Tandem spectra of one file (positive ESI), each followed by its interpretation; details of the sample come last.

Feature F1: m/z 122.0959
+++ (>50%)	106.064 [C7H8N+ (CH4 lost)]
++ (15-50%)	120.079
+ (<15%)	103.055 105.057 107.073
-> Tentatively N,N-Dimethylaniline, CN(C)c1ccccc1 or a related isomer (C8H11N, [M+H]+). Likely class: Pyridines and derivatives. (p = 0.57). RT = 16.0 min.
Structure candidates for C8H11N [M+H]+, most likely first: N,N-Dimethylaniline, CN(C)c1ccccc1 0.29 | 2,4,6-Trimethylpyridine, Cc1cc(C)nc(C)c1 0.05 | not listed 0.66

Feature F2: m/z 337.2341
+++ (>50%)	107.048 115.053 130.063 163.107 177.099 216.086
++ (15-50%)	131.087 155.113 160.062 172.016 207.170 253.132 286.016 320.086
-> Best ion formula, uncertain: C18H34NaO4+. This ion alone may not settle the call. Much of the strong signal is not assigned to this ion. RT = 16.0 min

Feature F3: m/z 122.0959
+++ (>50%)	106.065 [C7H8N+ (CH4 lost)] 120.080
++ (15-50%)	107.071
+ (<15%)	122.096 [C8H12N+ (precursor)]
-> Tentatively N,N-Dimethylaniline, CN(C)c1ccccc1 or a related isomer (C8H11N, [M+H]+). Likely class: Pyridines and derivatives. (p = 0.58). RT = 16.1 min.
Structure candidates for C8H11N [M+H]+, most likely first: N,N-Dimethylaniline, CN(C)c1ccccc1 0.29 | 2,4,6-Trimethylpyridine, Cc1cc(C)nc(C)c1 0.05 | not listed 0.66

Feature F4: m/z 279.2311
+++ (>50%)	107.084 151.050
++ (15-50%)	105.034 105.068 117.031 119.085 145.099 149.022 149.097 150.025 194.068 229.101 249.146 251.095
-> Best ion formula, uncertain: C18H31O2+. Much of the strong signal is not assigned to this ion. RT = 16.1 min

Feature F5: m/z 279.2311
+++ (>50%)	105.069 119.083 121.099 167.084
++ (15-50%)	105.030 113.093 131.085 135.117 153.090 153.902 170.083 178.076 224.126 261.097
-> C18H31O2+; most likely C18H30O2 as [M+H]+. No structure assigned. Much of the strong signal is not assigned to this ion. RT = 16.3 min

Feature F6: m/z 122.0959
+++ (>50%)	106.065 [C7H8N+ (CH4 lost)]
++ (15-50%)	107.071 120.080
+ (<15%)	103.056 107.985
-> Tentatively N,N-Dimethylaniline, CN(C)c1ccccc1 or a related isomer (C8H11N, [M+H]+). Likely class: Pyridines and derivatives. (p = 0.58). RT = 16.5 min.
Structure candidates for C8H11N [M+H]+, most likely first: N,N-Dimethylaniline, CN(C)c1ccccc1 0.29 | 2,4,6-Trimethylpyridine, Cc1cc(C)nc(C)c1 0.05 | not listed 0.66

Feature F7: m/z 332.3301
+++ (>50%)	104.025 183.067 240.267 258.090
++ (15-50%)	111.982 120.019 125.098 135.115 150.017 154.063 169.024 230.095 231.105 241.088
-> Best ion formula, uncertain: C23H42N+. Much of the strong signal is not assigned to this ion. RT = 16.5 min

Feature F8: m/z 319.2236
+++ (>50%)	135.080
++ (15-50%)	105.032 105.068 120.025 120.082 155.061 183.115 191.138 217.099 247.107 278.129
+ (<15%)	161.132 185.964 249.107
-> Low-mass fragments fit 161.132 C12H17+. RT = 16.5 min

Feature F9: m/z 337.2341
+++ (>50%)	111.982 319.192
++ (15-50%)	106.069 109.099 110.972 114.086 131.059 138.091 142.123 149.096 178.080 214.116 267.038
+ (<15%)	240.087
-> Low-mass fragments fit 142.123 C8H16NO+. RT = 16.6 min

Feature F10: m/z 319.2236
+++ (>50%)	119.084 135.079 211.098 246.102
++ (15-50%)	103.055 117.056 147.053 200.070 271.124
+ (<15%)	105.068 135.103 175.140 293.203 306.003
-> Best ion formula, uncertain: C18H32NaO3+. This ion alone may not settle the call. Much of the strong signal is not assigned to this ion. RT = 16.6 min

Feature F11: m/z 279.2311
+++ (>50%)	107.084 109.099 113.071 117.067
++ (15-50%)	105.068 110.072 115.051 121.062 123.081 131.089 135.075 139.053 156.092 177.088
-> Best ion formula, uncertain: C18H31O2+. Much of the strong signal is not assigned to this ion. RT = 16.7 min

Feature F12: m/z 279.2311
+++ (>50%)	107.084 [C8H11+] 109.102 [C8H13+]
++ (15-50%)	105.070 [C8H9+] 118.072 119.085 [C9H11+] 131.084 [C10H11+] 135.114 245.104
+ (<15%)	106.043 109.067 121.064 [C8H9O+] 132.928 149.128 263.127
-> The ion is C18H31O2+. This scan alone may not settle the call. (p = 0.95). RT = 16.7 min

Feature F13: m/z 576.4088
+++ (>50%)	121.063 [C8H9O+] 133.085 [C6H13O3+] 233.189 [C16H25O+]
++ (15-50%)	147.080 [C10H11O+] 165.091 [C10H13O2+] 277.216 [C18H29O2+]
+ (<15%)	107.047 118.078 119.048 [C8H7O+] 135.079 [C9H11O+] 149.093 159.115 [C12H15+] 177.125 [C12H17O+] 209.115 [C12H17O3+]
-> Tentatively Anapoe-X-114, CC(C)(C)CC(C)(C)c1ccc(OCCOCCOCCOCCOCCOCCOCCOCCO)cc1 (C30H54O9, [M+NH4]+). (p = 0.56). RT = 16.7 min.
Structure candidates for C30H54O9 [M+NH4]+, most likely first: Anapoe-X-114, CC(C)(C)CC(C)(C)c1ccc(OCCOCCOCCOCCOCCOCCOCCOCCO)cc1 0.56 | not listed 0.44

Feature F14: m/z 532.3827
+++ (>50%)	121.063 [C8H9O+] 133.085 233.190 [C16H25O+]
++ (15-50%)	147.080 [C10H11O+] 149.094 [C10H13O+] 165.090 [C10H13O2+] 277.216 [C18H29O2+]
+ (<15%)	118.078 119.085 [C9H11+] 135.078 159.115 [C12H15+] 163.111 [C11H15O+] 177.112 177.125 [C12H17O+]
-> Tentatively CC(C)(C)CC(C)(C)c1ccc(OCCOCCOCCOCCOCCOCCOCCO)cc1 (C28H50O8, [M+NH4]+). Likely class: Benzene and substituted derivatives. (p = 0.62). RT = 16.8 min.
Structure candidates for C28H50O8 [M+NH4]+, most likely first: CC(C)(C)CC(C)(C)c1ccc(OCCOCCOCCOCCOCCOCCOCCO)cc1 0.62 | CCCCCCCCc1ccc(OCCOCCOCCOCCOCCOCCOCCO)cc1 0.07 | not listed 0.31

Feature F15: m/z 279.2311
+++ (>50%)	105.069 [C8H9+] 107.084 [C8H11+] 109.099 [C8H13+] 131.085 [C10H11+]
++ (15-50%)	115.052 117.067 119.082 121.102 145.101 [C11H13+] 156.890 196.968
+ (<15%)	123.118 149.094 [C10H13O+] 262.893
-> The ion is C18H31O2+. This scan alone may not settle the call. (p = 0.92). RT = 16.8 min

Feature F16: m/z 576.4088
+++ (>50%)	121.064 [C8H9O+] 133.085 [C6H13O3+] 233.187 [C16H25O+]
++ (15-50%)	147.081 [C10H11O+] 165.090 [C10H13O2+] 177.126 [C12H17O+] 196.906 231.170 277.215 [C18H29O2+]
+ (<15%)	107.085 [C8H11+] 123.078 [C8H11O+] 131.086 149.128 163.114
-> C30H58NO9+; most likely C30H54O9 as [M+NH4]+. No structure assigned. This scan alone may not settle the call. (p = 0.80). RT = 16.8 min.
Structure candidates for C30H54O9 [M+NH4]+, most likely first: Anapoe-X-114, CC(C)(C)CC(C)(C)c1ccc(OCCOCCOCCOCCOCCOCCOCCOCCO)cc1 0.43 | not listed 0.57

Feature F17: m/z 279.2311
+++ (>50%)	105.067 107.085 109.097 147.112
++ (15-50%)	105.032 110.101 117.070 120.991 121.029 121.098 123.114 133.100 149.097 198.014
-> The ion is C18H31O2+. Much of the strong signal is not assigned to this ion. RT = 16.9 min

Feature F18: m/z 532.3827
+++ (>50%)	121.065 [C8H9O+] 133.085 165.088 233.189 [C16H25O+]
++ (15-50%)	135.080 [C9H11O+] 147.078 189.163 [C14H21+]
+ (<15%)	100.110 149.095 [C10H13O+] 155.005 177.127 [C12H17O+] 256.146 277.212 339.285 [C21H39O3+]
-> Tentatively CC(C)(C)CC(C)(C)c1ccc(OCCOCCOCCOCCOCCOCCOCCO)cc1 (C28H50O8, [M+NH4]+). (p = 0.59). RT = 16.9 min.
Structure candidates for C28H50O8 [M+NH4]+, most likely first: CC(C)(C)CC(C)(C)c1ccc(OCCOCCOCCOCCOCCOCCOCCO)cc1 0.59 | CCCCCCCCc1ccc(OCCOCCOCCOCCOCCOCCOCCO)cc1 0.07 | not listed 0.34

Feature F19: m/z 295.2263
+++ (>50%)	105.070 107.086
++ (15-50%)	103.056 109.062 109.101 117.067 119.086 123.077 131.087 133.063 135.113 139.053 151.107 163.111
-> C18H31O3+; most likely C18H30O3 as [M+H]+. No structure assigned. RT = 16.9 min

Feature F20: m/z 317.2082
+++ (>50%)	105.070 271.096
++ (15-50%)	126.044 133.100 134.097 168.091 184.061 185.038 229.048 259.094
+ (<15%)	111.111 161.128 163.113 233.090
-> The ion is C18H30NaO3+. This ion alone may not settle the call. Much of the strong signal is not assigned to this ion. RT = 17.0 min

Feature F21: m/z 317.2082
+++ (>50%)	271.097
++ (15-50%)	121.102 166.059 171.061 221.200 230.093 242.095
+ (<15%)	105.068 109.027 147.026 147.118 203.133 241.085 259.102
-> The ion is C18H30NaO3+. This ion alone may not settle the call. Much of the strong signal is not assigned to this ion. RT = 17.1 min

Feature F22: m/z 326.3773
+++ (>50%)	186.220 [C12H28N+]
++ (15-50%)	326.378 [C22H48N+ (precursor)]
+ (<15%)	105.069 114.126 115.056 136.086 142.157 184.207 218.139
-> Likely Didecyl-dimethylammonium, CCCCCCCCCC[N+](C)(C)CCCCCCCCCC or a close isomer (C22H48N, [M]+). Likely class: Organonitrogen compounds. This scan alone may not settle the call. (p = 0.89). RT = 17.1 min.
Structure candidates for C22H48N [M]+, most likely first: Didecyl-dimethylammonium, CCCCCCCCCC[N+](C)(C)CCCCCCCCCC 0.89 | not listed 0.11

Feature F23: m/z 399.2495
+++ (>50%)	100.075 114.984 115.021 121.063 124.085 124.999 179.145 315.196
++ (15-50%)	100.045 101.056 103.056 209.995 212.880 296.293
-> Best ion formula, uncertain: C18H40O7P+. This scan alone may not settle the call. Much of the strong signal is not assigned to this ion. RT = 17.1 min

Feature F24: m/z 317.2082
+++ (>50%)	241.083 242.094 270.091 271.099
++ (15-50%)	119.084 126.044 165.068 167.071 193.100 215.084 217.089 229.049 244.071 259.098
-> The ion is C18H30NaO3+. This ion alone may not settle the call. Much of the strong signal is not assigned to this ion. RT = 17.2 min

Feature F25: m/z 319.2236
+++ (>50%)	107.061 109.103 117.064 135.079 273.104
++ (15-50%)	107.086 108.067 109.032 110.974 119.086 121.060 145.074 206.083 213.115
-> Low-mass fragments fit 119.086 C9H11+, 117.064 C4H9N2O2+, 107.086 C8H11+. RT = 17.3 min

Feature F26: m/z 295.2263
+++ (>50%)	109.101 [C8H13+] 117.068 [C9H9+] 119.085 [C9H11+]
++ (15-50%)	105.069 [C8H9+] 107.083 109.064 [C7H9O+] 110.036 116.059 145.100 [C11H13+] 151.110 [C10H15O+] 166.049 196.053 210.103 213.109
-> C18H31O3+; most likely C18H30O3 as [M+H]+. No structure assigned. (p = 0.71). RT = 17.3 min

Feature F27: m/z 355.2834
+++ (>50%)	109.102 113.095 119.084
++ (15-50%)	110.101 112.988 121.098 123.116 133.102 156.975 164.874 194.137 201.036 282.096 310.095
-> Best ion formula, uncertain: C21H39O4+. RT = 17.4 min

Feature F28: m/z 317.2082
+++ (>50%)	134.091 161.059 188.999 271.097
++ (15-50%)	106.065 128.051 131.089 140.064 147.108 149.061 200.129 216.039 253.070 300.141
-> The ion is C18H30NaO3+. This ion alone may not settle the call. Much of the strong signal is not assigned to this ion. RT = 17.5 min

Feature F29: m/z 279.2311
+++ (>50%)	105.070 [C8H9+] 109.100 [C8H13+] 119.084 [C9H11+]
++ (15-50%)	103.053 [C8H7+] 106.072 107.084 [C8H11+] 109.064 [C7H9O+] 121.100 [C9H13+] 122.103 131.083 134.062 149.023 179.057 201.042
-> C18H31O2+; most likely C18H30O2 as [M+H]+. No structure assigned. (p = 0.84). RT = 17.5 min

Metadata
Study organism: Environmental
Mass spectrometer: Agilent 6545 LC/Q-TOF
This injection: treatment: Dantrolene; medium: GAM medium
Project: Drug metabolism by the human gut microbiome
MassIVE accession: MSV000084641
